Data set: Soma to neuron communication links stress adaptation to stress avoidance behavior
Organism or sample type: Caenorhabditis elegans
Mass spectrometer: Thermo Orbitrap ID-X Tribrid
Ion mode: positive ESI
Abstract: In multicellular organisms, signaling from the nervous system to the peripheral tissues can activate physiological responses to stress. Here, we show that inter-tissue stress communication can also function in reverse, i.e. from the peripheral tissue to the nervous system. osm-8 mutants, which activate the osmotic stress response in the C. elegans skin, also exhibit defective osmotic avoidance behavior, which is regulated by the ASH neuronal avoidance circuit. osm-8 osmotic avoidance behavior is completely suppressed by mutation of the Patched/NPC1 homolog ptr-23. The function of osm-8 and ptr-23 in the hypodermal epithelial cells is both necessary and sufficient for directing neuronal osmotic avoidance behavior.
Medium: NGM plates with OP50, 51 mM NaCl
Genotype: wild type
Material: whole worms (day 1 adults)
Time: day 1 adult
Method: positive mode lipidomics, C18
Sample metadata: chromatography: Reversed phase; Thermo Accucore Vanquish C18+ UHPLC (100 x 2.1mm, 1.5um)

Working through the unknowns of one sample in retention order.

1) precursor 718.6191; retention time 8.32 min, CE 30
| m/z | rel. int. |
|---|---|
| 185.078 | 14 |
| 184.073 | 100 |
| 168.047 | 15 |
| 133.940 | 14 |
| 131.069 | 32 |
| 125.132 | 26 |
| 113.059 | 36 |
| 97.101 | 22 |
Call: By mass alone: 125.132 C9H17+, 113.059 C6H9O2+, 97.101 C7H13+.

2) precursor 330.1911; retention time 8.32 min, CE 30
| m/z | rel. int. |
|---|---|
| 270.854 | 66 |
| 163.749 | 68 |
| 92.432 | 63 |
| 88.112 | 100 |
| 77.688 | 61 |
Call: Best ion formula, uncertain: C16H28NO6+. This scan alone may not settle the call. Some main peaks are unassigned, so the spectrum may be mixed. The spectrum may be mixed.

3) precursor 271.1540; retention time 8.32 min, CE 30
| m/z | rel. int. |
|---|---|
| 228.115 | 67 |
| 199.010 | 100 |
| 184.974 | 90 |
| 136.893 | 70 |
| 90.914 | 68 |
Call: Best ion formula, uncertain: C14H23O5+. Another ion of the same compound would help confirm this. Some main peaks are unassigned, so the spectrum may be mixed. The spectrum may be mixed.
